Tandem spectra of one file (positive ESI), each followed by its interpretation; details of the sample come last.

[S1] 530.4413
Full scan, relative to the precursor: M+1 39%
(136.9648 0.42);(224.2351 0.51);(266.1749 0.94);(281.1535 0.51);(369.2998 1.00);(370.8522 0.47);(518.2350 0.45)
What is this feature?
Tentative composition C30H60NO6+. RT = 12.7 min CE 23.

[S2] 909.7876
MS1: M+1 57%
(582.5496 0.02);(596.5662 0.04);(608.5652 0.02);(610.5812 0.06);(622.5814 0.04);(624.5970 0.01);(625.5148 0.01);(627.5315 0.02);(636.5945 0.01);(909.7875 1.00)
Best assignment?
Tentative composition C57H106NaO6+. RT = 12.7 min CE 23.

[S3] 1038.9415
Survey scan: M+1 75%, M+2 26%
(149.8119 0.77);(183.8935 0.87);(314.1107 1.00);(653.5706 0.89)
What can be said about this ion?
Tentative composition C67H124NO6+. A better scan would help confirm this. RT = 12.7 min CE 23.

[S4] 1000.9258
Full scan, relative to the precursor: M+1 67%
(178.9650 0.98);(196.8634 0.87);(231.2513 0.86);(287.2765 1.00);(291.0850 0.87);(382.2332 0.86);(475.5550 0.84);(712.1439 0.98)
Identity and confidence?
Tentative composition C64H122NO6+. A better scan would help confirm this. Much of the strong signal is not assigned to this ion. RT = 12.6 min CE 23.

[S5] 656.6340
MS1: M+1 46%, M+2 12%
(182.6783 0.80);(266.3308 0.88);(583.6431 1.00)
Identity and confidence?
Tentative composition C44H82NO2+. A better scan would help confirm this. Much of the strong signal is not assigned to this ion. RT = 12.5 min CE 23.

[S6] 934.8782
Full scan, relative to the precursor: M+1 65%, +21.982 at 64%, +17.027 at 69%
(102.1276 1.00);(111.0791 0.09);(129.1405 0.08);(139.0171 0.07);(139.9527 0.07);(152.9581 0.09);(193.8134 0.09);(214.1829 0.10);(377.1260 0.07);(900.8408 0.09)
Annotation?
Tentative composition C59H116NO6+. RT = 12.7 min CE 23.

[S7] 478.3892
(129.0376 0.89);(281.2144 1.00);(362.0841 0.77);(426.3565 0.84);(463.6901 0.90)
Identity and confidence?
Tentative composition C29H52NO4+. Much of the strong signal is not assigned to this ion. The spectrum may be mixed. RT = 12.5 min CE 23.

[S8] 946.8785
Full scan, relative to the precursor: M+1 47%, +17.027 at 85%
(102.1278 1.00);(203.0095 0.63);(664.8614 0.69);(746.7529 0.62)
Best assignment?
Tentative composition C60H116NO6+. RT = 12.6 min CE 23.

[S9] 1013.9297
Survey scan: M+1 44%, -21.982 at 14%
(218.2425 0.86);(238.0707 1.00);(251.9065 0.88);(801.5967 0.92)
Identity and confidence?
Tentative composition C65H122NO6+. The selected precursor is its M+1 isotope peak. RT = 12.6 min CE 23.

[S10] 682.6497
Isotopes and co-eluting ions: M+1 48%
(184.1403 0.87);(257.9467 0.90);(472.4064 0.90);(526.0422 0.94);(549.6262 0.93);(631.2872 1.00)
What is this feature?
Tentative composition C46H84NO2+. A better scan would help confirm this. Much of the strong signal is not assigned to this ion. RT = 12.6 min CE 23.

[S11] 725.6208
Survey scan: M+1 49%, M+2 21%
(87.9580 0.01);(176.8569 0.01);(233.2059 0.01);(357.2766 0.12) C22H38NaO2+;(725.6203 1.00) precursor
Annotation?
A weak lead: CE 22:3, C49H82O2, [M+Na]+. A better scan would help confirm this. RT = 12.6 min CE 23.

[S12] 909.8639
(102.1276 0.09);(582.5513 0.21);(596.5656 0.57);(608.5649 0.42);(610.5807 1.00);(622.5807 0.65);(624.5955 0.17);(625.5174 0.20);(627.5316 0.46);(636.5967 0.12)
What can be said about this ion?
Tentative composition C57H114NO6+. The selected precursor is its M+1 isotope peak. The spectrum may be mixed. RT = 12.7 min CE 23.

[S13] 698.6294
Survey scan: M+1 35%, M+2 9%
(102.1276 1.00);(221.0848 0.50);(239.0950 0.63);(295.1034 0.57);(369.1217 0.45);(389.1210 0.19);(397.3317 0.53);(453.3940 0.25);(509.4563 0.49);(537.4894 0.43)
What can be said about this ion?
Ion formula C42H84NO6+; adduct and structure open. RT = 12.5 min CE 23.

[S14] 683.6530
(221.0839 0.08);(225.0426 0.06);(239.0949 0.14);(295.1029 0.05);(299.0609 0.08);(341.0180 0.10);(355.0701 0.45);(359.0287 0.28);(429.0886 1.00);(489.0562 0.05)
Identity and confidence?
Reads as siloxane background ion. The spectrum may be mixed. RT = 12.6 min CE 23.

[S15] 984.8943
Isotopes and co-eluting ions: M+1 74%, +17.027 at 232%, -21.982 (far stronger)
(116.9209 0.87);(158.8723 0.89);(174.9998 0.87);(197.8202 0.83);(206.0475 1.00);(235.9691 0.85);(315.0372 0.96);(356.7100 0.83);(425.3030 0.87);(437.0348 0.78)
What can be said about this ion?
Tentative composition C63H118NO6+. Much of the strong signal is not assigned to this ion. RT = 12.7 min CE 23.

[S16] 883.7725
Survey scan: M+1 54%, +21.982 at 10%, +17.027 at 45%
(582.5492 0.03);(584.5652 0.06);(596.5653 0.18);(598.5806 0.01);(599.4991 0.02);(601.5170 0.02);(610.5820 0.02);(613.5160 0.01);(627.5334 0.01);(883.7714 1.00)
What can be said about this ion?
Tentative composition C55H104NaO6+. RT = 12.6 min CE 23.

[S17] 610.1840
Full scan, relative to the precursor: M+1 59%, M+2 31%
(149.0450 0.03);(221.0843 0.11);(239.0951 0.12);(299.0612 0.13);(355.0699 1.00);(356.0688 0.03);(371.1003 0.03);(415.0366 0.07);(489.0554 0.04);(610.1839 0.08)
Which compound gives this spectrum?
Reads as siloxane background ion. RT = 12.6 min CE 23.

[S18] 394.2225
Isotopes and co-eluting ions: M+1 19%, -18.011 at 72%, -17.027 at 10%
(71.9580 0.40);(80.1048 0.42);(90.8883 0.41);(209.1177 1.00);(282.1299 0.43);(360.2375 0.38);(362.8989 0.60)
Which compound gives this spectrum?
Tentative composition C21H32NO6+. A better scan would help confirm this. RT = 12.7 min CE 23.

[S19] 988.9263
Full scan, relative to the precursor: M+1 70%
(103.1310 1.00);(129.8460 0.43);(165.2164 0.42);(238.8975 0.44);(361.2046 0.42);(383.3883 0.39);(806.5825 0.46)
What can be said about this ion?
Tentative composition C63H122NO6+. Much of the strong signal is not assigned to this ion. RT = 12.8 min CE 23.

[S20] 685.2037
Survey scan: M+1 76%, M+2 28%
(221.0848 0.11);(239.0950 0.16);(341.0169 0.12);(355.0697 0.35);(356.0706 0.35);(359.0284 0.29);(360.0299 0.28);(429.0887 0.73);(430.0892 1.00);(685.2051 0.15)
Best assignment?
Reads as siloxane background ion. RT = 12.6 min CE 23.

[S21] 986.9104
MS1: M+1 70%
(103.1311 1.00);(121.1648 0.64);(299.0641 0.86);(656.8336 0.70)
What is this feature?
Tentative composition C63H120NO6+. Much of the strong signal is not assigned to this ion. RT = 12.6 min CE 23.

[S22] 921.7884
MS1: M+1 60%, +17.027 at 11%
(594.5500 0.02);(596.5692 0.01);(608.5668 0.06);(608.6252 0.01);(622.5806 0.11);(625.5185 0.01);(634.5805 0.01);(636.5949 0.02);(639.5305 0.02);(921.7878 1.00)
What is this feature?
Ion formula C58H106NaO6+; adduct and structure open. This ion alone may not settle the call. RT = 12.6 min CE 23.

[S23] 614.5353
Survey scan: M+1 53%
(72.0597 0.15);(95.1039 0.14);(356.0689 0.20);(357.0702 0.15);(397.3309 0.51) C24H45O4+;(425.3627 1.00) C26H49O4+;(453.3933 0.84) C28H53O4+;(465.1814 0.19);(555.8569 0.18);(605.1899 0.17)
What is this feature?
Tentative composition C36H72NO6+. RT = 12.5 min CE 23.

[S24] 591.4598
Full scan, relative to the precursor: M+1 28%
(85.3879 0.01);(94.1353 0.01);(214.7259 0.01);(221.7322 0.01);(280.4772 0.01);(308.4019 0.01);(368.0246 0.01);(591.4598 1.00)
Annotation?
Ion formula C34H64NaO6+; adduct and structure open. This ion alone may not settle the call. RT = 12.7 min CE 23.

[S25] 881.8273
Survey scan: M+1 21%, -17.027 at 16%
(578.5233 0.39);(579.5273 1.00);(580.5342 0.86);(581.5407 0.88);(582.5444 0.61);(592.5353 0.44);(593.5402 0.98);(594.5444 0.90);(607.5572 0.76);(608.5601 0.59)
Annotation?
Ion formula C54H109N2O6+; adduct and structure open. This ion alone may not settle the call. RT = 12.7 min CE 23.

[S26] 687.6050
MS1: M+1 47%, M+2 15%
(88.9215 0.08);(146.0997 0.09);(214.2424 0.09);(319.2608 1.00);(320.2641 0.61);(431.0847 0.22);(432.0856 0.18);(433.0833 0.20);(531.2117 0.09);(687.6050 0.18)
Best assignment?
Tentative composition C46H80NaO2+. A better scan would help confirm this. Much of the strong signal is not assigned to this ion. RT = 12.6 min CE 23.

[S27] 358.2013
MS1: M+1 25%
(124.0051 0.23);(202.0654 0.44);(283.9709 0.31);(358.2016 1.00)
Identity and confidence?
Tentative composition C21H28NO4+. A better scan would help confirm this. RT = 12.6 min CE 23.

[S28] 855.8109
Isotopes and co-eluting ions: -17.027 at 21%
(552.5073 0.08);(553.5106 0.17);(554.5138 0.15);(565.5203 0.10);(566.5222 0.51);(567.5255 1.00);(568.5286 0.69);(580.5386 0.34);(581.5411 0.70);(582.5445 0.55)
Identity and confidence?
Tentative composition C52H107N2O6+. This ion alone may not settle the call. RT = 12.6 min CE 23.

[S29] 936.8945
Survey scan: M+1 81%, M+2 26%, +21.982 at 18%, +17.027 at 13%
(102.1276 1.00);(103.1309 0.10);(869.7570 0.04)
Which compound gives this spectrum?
Ion formula C59H118NO6+; adduct and structure open. Class: Glycerolipids. A better scan would help confirm this. RT = 12.6 min CE 23.

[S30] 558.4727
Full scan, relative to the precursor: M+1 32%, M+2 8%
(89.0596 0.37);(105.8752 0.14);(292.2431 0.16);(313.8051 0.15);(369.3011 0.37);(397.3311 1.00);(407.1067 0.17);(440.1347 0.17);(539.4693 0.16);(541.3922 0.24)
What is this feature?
Tentative composition C32H64NO6+. RT = 12.6 min CE 23.

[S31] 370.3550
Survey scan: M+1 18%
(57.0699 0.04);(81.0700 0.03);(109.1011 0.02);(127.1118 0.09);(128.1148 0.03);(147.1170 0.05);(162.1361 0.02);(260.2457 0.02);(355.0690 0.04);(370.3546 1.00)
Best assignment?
Ion formula C27H45+; adduct and structure open. The selected precursor is its M+1 isotope peak. RT = 12.6 min CE 23.

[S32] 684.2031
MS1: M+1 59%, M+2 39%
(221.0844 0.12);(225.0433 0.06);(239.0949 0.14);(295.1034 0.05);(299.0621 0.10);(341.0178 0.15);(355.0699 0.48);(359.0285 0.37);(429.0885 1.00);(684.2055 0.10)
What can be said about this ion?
Reads as siloxane background ion. RT = 12.8 min CE 23.

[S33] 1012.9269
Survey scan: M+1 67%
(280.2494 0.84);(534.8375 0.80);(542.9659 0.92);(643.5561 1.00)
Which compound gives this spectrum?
Tentative composition C65H122NO6+. Much of the strong signal is not assigned to this ion. RT = 12.8 min CE 23.

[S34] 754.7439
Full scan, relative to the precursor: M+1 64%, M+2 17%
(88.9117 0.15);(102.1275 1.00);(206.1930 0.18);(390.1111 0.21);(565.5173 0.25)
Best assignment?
Tentative composition C51H96NO2+. A better scan would help confirm this. RT = 12.8 min CE 23.

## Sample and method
Sample origin: Homo sapiens
MS platform: Thermo Orbitrap Exploris 240
Sample: strain: HFF-hTERT fibroblasts; material: cultured fibroblast cells; time: 48 hours post infection; treatment: HCMV infection (TB40/E-GFP); sample source: Primary human fibroblast cells (HFF)
Dataset: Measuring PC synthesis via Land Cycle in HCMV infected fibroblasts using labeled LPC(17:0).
